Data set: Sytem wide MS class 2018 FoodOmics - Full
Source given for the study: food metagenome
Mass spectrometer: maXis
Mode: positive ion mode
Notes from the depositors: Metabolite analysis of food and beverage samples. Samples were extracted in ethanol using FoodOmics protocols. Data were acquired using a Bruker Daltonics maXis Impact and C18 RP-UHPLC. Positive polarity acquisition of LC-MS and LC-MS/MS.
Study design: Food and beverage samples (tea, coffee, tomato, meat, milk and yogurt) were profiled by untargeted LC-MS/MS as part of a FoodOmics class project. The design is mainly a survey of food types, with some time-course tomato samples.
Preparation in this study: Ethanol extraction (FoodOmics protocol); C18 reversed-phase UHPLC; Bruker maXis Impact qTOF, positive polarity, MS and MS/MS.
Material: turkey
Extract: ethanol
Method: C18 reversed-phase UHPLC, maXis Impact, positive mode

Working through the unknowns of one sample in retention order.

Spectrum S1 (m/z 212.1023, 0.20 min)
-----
(212.103 0.085) C9H14N3O3+ (precursor)
(194.095 0.013)
(170.092 0.102) C7H12N3O2+ (C2H2O lost)
(168.111 0.052)
(166.096 0.077) C8H12N3O+ (CH2O2 lost)
(154.069 0.013)
(153.065 0.336) C7H9N2O2+ (C2H5NO lost)
(135.054 0.099) C7H7N2O+ (C2H7NO2 lost)
(128.059 0.017)
(126.103 0.086) C6H12N3+ (C3H2O3 lost)
(125.071 0.047) C6H9N2O+ (C3H5NO2 lost)
(124.087 0.131) C6H10N3+ (C3H4O3 lost)
(110.078 0.064)
(109.075 1.000) C6H9N2+ (C3H5NO3 lost)
(107.061 0.052) C6H7N2+ (C3H7NO3 lost)
(97.075 0.063) C5H9N2+ (C4H5NO3 lost)
(96.068 0.385)
(95.060 0.214) C5H7N2+ (C4H7NO3 lost)
(83.060 0.017)
(82.066 0.015)
(81.045 0.015)
(68.050 0.017)
-----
[M+H]+ of C9H13N3O3, probably N-Acetyl-3-methylhistidine, CC(=O)NC(Cc1cncn1C)C(=O)O. Likely class: Carboxylic acids and derivatives.
Chance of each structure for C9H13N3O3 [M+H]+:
N-Acetyl-3-methylhistidine, CC(=O)NC(Cc1cncn1C)C(=O)O 0.78
N-Acetyl-1-methyl-histidine, CC(=O)NC(Cc1cn(C)cn1)C(=O)O 0.03
none of these 0.19

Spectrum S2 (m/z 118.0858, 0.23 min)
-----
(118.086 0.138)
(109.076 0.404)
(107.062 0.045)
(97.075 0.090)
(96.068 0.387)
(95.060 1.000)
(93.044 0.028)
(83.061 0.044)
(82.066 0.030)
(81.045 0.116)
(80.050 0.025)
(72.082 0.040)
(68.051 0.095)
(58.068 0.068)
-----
Formula: undetermined. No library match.

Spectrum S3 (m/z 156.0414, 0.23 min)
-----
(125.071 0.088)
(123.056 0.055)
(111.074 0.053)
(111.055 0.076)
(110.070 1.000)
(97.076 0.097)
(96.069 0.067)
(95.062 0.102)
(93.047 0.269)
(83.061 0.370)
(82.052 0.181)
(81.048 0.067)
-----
Formula: undetermined. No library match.

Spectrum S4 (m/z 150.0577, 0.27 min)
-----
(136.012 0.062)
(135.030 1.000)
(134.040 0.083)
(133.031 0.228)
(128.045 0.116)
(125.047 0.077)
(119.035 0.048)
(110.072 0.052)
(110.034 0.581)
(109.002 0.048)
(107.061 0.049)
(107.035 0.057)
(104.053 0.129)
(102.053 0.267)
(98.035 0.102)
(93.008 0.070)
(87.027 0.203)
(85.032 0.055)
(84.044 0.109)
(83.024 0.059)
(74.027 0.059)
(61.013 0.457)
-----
The ion is C5H12NO2S+. Much of the strong signal is not assigned to this ion.

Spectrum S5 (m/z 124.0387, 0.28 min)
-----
(124.039 1.000) C6H6NO2+ (precursor)
(122.023 0.032)
(111.031 0.135)
(106.028 0.029)
(105.042 0.013)
(97.048 0.016)
(96.045 0.437) C5H6NO+ (CO lost)
(81.053 0.072)
(80.050 0.840) C5H6N+ (CO2 lost)
(79.041 0.045)
(78.035 0.417) C5H4N+ (CH2O2 lost)
-----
[M+H]+ of C6H5NO2, probably nicotinic acid, O=C(O)c1cccnc1.
Chance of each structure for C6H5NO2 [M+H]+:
nicotinic acid, O=C(O)c1cccnc1 0.89
none of these 0.11

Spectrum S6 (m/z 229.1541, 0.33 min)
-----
(229.154 0.931) C11H21N2O3+ (precursor)
(191.080 0.013)
(170.081 0.042) C8H12NO3+ (C3H9N lost)
(167.083 0.014)
(156.077 0.011)
(149.069 0.050)
(143.089 0.064)
(142.086 1.000) C7H12NO2+ (C4H9NO lost)
(126.088 0.013)
(124.075 0.051) C7H10NO+ (C4H11NO2 lost)
(122.073 0.011)
(121.076 0.027)
(116.071 0.023)
(114.091 0.028)
(114.055 0.083) C5H8NO2+ (C6H13NO lost)
(111.076 0.012)
(110.071 0.101)
(98.060 0.020)
(96.080 0.056) C6H10N+ (C5H11NO3 lost)
(71.069 0.011)
(70.066 0.110) C4H8N+ (C7H13NO3 lost)
-----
Tentatively Tmap, CC(C(=O)N1CCCC1C(=O)[O-])[N+](C)(C)C (C11H21N2O3, [M]+).
Chance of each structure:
Tmap, CC(C(=O)N1CCCC1C(=O)[O-])[N+](C)(C)C as [M]+ 0.67
C[N+](C)(C)CCC(=O)N1CCCC1C(=O)O as [M]+ (in silico) 0.03
none of these 0.30

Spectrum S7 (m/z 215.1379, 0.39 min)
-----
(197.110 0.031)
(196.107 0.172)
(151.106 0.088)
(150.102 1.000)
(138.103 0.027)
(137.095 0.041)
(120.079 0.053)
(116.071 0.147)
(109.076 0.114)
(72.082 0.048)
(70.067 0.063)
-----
The ion is C10H19N2O3+. This scan alone may not settle the call. Much of the strong signal is not assigned to this ion.

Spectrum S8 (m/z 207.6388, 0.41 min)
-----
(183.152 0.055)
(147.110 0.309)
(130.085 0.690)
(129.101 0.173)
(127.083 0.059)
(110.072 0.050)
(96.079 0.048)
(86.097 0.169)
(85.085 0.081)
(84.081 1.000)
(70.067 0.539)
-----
Formula: undetermined. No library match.

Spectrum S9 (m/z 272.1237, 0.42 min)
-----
(269.125 0.041)
(268.140 0.097)
(240.135 0.056)
(240.097 0.315) C10H14N3O4+ (CH4O lost)
(196.107 0.374) C9H14N3O2+ (C2H4O3 lost)
(195.094 0.063)
(194.092 1.000) C9H12N3O2+ (C2H6O3 lost)
(176.078 0.090)
(175.119 0.062)
(152.082 0.189) C7H10N3O+ (C4H8O4 lost)
(151.104 0.058)
(151.048 0.079)
(150.102 0.646) C8H12N3+ (C3H6O5 lost)
(149.090 0.051)
(148.086 0.365) C8H10N3+ (C3H8O5 lost)
(136.088 0.044)
(129.100 0.077)
(126.053 0.041)
(124.088 0.061)
(123.055 0.643) C6H7N2O+ (C5H11NO4 lost)
(112.087 0.098) C5H10N3+ (C6H8O5 lost)
(107.062 0.044) C6H7N2+ (C5H11NO5 lost)
(97.077 0.048) C5H9N2+ (C6H9NO5 lost)
(86.097 0.045) C5H12N+ (C6H6N2O5 lost)
(84.081 0.078) C5H10N+ (C6H8N2O5 lost)
(84.045 0.167) C4H6NO+ (C7H12N2O4 lost)
(70.066 0.079) C4H8N+
-----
Best ion formula, uncertain: C11H18N3O5+. Possibly formed in the source.

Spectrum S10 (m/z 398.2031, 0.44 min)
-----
(362.190 0.061)
(285.117 0.084) C11H17N4O5+ (C6H11NO lost)
(267.107 0.092) C11H15N4O4+ (C6H13NO2 lost)
(249.101 0.092) C16H13N2O+ (CH15N3O5 lost)
(243.132 0.069) C11H19N2O4+ (C6H9N3O2 lost)
(239.113 0.278) C10H15N4O3+ (C7H13NO3 lost)
(221.103 0.098)
(194.093 0.337) C9H12N3O2+
(187.106 0.091)
(176.079 0.167)
(169.132 0.153) C9H17N2O+
(136.078 0.066)
(111.076 0.073)
(110.071 1.000) C5H8N3+
(83.065 0.052)
(70.067 0.066)
-----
[M+H]+ of C17H27N5O6; a weak lead is CC(C)CC(NC(=O)C(CCC(=O)O)NC(=O)C(N)Cc1cnc[nH]1)C(=O)O or something close to it. Likely class: Polypeptides.
Chance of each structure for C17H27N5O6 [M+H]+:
CC(C)CC(NC(=O)C(CCC(=O)O)NC(=O)C(N)Cc1cnc[nH]1)C(=O)O 0.08
CCC(C)C(NC(=O)C(CCC(=O)O)NC(=O)C(N)Cc1cnc[nH]1)C(=O)O 0.06
none of these 0.86

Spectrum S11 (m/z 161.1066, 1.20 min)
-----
(156.063 0.014)
(155.061 0.075)
(145.083 0.101)
(144.080 1.000) C10H10N+ (NH3 lost)
(143.072 0.375)
(142.063 0.021)
(129.054 0.014)
(128.051 0.034)
(127.052 0.021)
(118.066 0.025)
(117.068 0.211)
(116.056 0.023)
(115.054 0.179) C9H7+ (CH6N2 lost)
(103.054 0.043) C8H7+ (C2H6N2 lost)
(91.054 0.062) C7H7+ (C3H6N2 lost)
-----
[M+H]+ of C10H12N2, probably Tryptamine, NCCc1c[nH]c2ccccc12. Likely class: Indoles and derivatives.
Chance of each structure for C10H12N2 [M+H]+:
Tryptamine, NCCc1c[nH]c2ccccc12 0.83
none of these 0.17

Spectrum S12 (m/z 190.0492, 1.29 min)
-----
(163.057 0.119)
(162.055 1.000) C9H8NO2+ (CO lost)
(144.043 0.306) C9H6NO+ (CH2O2 lost)
(117.049 0.044)
(116.966 0.038)
(116.049 0.210) C8H6N+ (C2H2O3 lost)
(89.039 0.094) C7H5+ (C3H3NO3 lost)
-----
[M+H]+ of C10H7NO3, probably Kynurenic acid, O=C(O)c1cc(=O)c2ccccc2[nH]1. Likely class: Quinolines and derivatives.
Chance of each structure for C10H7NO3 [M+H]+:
Kynurenic acid, O=C(O)c1cc(=O)c2ccccc2[nH]1 0.79
8-hydroxy-2-quinolinecarboxylic acid, O=C(O)c1ccc2cccc(O)c2n1 0.05
none of these 0.16

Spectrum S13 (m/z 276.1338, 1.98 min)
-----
(205.096 0.047) C11H13N2O2+ (C3H5NO lost)
(201.100 0.061)
(189.072 0.065)
(188.070 1.000) C11H10NO2+ (C3H8N2O lost)
(170.058 0.091) C11H8NO+ (C3H10N2O2 lost)
(159.091 0.310) C10H11N2+ (C4H7NO3 lost)
(146.060 0.720) C9H8NO+ (C5H10N2O2 lost)
(144.079 0.173) C10H10N+ (C4H8N2O3 lost)
(132.079 0.103) C9H10N+ (C5H8N2O3 lost)
(130.066 0.103) C9H8N+ (C5H10N2O3 lost)
(118.065 0.154) C8H8N+ (C6H10N2O3 lost)
-----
[M+H]+ of C14H17N3O3; probably Alanyl-tryptophan, CC(N)C(=O)NC(Cc1c[nH]c2ccccc12)C(=O)O or a near isomer. Likely class: Carboxylic acids and derivatives.
Chance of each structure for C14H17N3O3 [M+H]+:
Alanyl-tryptophan, CC(N)C(=O)NC(Cc1c[nH]c2ccccc12)C(=O)O 0.71
none of these 0.29

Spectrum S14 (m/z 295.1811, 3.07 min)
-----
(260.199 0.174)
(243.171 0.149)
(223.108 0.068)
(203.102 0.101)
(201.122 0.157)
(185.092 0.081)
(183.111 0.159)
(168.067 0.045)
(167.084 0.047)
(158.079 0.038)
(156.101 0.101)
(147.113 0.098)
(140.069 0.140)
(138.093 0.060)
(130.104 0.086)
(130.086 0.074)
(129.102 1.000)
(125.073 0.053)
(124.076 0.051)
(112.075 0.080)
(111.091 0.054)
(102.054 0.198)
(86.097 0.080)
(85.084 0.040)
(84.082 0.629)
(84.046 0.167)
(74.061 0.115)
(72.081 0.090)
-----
Low-mass fragments fit 102.054 C4H8NO2+, 86.097 C5H12N+, 84.082 C5H10N+, 84.046 C4H6NO+, 74.061 C3H8NO+, 72.081 C4H10N+. Candidate ion formulas, none certain: C19H23N2O+, score 0.33. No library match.

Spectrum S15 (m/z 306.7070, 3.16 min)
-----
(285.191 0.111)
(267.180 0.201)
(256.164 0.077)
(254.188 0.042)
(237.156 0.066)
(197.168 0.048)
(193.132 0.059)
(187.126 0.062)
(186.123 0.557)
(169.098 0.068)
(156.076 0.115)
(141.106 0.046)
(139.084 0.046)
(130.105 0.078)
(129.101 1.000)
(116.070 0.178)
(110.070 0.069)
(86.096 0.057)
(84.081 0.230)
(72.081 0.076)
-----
Low-mass fragments fit 86.096 C5H12N+, 84.081 C5H10N+, 72.081 C4H10N+. Formula: undetermined. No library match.

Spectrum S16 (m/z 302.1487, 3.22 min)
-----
(170.061 0.073) C11H8NO+ (C5H12N2O2 lost)
(160.091 0.060)
(159.091 1.000) C10H11N2+ (C6H9NO3 lost)
(144.080 0.078) C10H10N+ (C6H10N2O3 lost)
(142.063 0.044)
(132.081 0.218) C9H10N+ (C7H10N2O3 lost)
(131.068 0.044)
(130.065 0.161) C9H8N+ (C7H12N2O3 lost)
(129.102 0.055) C6H13N2O+ (C10H7NO2 lost)
(110.071 0.071) C5H8N3+ (C11H12O3 lost)
-----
[M+H]+ of C16H19N3O3; probably trp-pro, NC(Cc1c[nH]c2ccccc12)C(=O)N1CCCC1C(=O)O or a near isomer.
Chance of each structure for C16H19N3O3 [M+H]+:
trp-pro, NC(Cc1c[nH]c2ccccc12)C(=O)N1CCCC1C(=O)O 0.83
none of these 0.17

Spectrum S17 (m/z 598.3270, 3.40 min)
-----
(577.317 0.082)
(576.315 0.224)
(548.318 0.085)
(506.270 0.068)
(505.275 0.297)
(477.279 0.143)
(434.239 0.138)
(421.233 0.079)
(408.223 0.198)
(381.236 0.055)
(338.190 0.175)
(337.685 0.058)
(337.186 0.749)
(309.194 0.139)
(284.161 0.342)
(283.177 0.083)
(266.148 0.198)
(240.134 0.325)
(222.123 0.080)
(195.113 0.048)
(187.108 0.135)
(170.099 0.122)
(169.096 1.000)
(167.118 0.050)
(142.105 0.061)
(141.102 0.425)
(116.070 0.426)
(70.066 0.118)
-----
Low-mass fragments fit 116.070 C5H10NO2+, 70.066 C4H8N+. Formula: undetermined. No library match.

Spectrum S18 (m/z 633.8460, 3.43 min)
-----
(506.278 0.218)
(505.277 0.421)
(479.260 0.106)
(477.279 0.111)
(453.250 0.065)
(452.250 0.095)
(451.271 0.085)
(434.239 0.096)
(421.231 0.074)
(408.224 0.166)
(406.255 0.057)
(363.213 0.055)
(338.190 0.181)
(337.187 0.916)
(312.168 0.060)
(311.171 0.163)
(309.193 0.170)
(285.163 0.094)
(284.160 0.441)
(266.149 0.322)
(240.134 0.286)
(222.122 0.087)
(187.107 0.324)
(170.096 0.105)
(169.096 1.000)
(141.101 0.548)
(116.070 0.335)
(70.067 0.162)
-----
Low-mass fragments fit 170.096 C12H12N+, 116.070 C5H10NO2+. Formula: undetermined. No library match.

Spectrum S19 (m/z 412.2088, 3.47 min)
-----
(412.210 0.129) C17H35NO8P+ (precursor)
(229.144 0.074) C12H21O4+ (C5H14NO4P lost)
(201.121 0.042)
(185.072 0.055)
(184.072 1.000) C5H15NO4P+
(129.103 0.071)
(124.995 0.041)
(104.108 0.248) C5H14NO+
(86.098 0.056)
-----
Tentatively the lipid LPC 9:1;O (C17H34NO8P, [M+H]+).
